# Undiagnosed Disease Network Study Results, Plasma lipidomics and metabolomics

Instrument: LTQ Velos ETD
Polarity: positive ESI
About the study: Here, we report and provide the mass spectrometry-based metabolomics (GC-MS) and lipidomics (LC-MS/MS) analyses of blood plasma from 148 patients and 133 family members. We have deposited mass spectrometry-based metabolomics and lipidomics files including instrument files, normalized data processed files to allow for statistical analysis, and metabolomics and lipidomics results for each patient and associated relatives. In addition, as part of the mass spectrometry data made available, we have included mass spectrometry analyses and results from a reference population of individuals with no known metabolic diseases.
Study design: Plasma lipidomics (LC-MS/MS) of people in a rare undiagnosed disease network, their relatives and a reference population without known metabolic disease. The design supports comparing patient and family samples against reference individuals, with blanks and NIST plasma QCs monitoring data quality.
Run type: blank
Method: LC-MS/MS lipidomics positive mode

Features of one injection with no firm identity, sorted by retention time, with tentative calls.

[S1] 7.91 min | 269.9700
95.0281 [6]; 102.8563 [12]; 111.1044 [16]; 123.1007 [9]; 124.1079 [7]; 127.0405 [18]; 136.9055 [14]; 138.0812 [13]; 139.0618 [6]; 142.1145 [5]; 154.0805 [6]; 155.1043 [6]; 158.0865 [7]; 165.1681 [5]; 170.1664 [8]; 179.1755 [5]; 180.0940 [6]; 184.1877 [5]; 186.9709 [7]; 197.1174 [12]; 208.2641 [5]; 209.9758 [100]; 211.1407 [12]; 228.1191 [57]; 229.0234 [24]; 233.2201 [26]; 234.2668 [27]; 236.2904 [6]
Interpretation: Reads as inorganic or metal-containing ion. A better scan would help confirm this.

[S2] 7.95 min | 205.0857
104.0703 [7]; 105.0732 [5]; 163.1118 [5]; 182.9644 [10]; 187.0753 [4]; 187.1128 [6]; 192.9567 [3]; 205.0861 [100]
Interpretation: Tentative composition C12H13O3+. A better scan would help confirm this.

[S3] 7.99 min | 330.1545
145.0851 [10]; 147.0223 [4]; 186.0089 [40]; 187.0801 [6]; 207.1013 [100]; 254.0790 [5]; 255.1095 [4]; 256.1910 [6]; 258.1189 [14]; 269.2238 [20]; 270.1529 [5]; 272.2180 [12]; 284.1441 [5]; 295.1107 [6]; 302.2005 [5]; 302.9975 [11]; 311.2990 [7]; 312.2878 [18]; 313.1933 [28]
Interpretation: Tentative composition C15H24NO7+. Much of the strong signal is not assigned to this ion.

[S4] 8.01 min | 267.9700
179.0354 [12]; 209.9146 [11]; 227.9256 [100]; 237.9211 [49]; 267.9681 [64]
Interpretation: Reads as inorganic or metal-containing ion.

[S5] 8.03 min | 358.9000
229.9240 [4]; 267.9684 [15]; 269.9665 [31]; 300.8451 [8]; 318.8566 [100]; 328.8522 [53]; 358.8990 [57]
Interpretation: Reads as inorganic or metal-containing ion.

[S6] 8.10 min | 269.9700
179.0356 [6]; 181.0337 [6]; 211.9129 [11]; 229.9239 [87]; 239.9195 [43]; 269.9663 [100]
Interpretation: Reads as inorganic or metal-containing ion.

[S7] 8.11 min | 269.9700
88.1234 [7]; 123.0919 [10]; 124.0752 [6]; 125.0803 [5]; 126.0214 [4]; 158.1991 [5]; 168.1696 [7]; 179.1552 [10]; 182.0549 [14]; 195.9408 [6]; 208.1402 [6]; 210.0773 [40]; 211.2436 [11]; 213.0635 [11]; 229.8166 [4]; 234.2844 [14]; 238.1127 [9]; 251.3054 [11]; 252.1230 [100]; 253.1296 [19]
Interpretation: Reads as inorganic or metal-containing ion. A better scan would help confirm this.

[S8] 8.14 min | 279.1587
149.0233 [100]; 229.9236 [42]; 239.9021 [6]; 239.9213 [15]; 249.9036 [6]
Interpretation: [M+H]+ of C16H22O4; a weak lead is Dibutyl phthalate, CCCCOC(=O)c1ccccc1C(=O)OCCCC or something close to it.
Peak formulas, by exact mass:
  149.0233 C8H5O3+
Ranked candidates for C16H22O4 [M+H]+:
  Dibutyl phthalate, CCCCOC(=O)c1ccccc1C(=O)OCCCC, p=0.35
  none of these, p=0.65

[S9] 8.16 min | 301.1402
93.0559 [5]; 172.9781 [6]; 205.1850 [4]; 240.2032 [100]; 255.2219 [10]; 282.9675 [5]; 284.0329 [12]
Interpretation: Ion formula C16H22NaO4+; adduct and structure open. Another ion of the same compound would help confirm this. Much of the strong signal is not assigned to this ion.

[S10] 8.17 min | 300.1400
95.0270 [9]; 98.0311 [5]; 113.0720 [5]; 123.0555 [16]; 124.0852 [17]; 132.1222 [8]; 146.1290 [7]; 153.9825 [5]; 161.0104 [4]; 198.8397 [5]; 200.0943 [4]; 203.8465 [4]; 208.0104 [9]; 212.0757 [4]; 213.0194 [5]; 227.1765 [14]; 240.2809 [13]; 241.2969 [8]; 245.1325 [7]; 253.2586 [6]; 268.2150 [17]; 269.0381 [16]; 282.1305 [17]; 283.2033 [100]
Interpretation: Precursor loses H2O to 282.1305. Low-mass fragments fit 146.1290 C6H16N3O+. No confident formula. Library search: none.

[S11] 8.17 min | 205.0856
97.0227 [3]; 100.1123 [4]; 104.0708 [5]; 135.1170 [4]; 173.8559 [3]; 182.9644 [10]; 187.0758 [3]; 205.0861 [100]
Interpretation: Tentative composition C12H13O3+. A better scan would help confirm this.

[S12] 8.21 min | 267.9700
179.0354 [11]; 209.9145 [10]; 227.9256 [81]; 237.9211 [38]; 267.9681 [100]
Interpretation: Reads as inorganic or metal-containing ion.

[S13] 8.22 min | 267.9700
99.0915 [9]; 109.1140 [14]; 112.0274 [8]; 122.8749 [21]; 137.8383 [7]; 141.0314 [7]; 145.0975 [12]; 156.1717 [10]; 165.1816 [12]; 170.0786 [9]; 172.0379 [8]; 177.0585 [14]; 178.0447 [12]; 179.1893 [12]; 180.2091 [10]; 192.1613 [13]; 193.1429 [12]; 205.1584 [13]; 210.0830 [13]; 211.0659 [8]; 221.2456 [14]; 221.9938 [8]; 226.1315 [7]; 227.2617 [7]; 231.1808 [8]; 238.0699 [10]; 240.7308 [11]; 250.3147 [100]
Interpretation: Reads as inorganic or metal-containing ion. A better scan would help confirm this.

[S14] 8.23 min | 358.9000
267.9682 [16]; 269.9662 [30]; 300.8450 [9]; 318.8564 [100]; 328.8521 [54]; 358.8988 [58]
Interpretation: Reads as inorganic or metal-containing ion.

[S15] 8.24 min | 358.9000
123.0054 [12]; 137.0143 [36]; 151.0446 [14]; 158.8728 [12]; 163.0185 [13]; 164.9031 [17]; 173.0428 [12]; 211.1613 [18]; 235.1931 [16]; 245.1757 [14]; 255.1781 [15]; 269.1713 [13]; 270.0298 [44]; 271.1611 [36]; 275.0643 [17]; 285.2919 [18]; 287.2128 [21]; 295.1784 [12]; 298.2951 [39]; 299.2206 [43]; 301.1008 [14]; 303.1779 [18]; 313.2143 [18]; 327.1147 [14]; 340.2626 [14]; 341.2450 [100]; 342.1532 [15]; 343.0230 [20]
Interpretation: Reads as inorganic or metal-containing ion. A better scan would help confirm this.

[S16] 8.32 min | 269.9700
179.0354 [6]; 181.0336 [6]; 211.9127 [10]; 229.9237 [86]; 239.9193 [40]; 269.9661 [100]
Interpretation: Reads as inorganic or metal-containing ion.

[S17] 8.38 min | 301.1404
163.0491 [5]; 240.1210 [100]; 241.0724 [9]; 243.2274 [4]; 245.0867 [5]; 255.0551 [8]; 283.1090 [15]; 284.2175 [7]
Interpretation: Ion formula C16H22NaO4+; adduct and structure open. Another ion of the same compound would help confirm this. Much of the strong signal is not assigned to this ion.

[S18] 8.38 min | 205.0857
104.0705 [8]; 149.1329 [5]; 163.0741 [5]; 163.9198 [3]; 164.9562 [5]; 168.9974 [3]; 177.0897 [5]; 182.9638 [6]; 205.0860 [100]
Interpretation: Tentative composition C12H13O3+. A better scan would help confirm this.

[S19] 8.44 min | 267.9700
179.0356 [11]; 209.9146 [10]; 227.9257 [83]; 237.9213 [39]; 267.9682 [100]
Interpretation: Reads as inorganic or metal-containing ion.
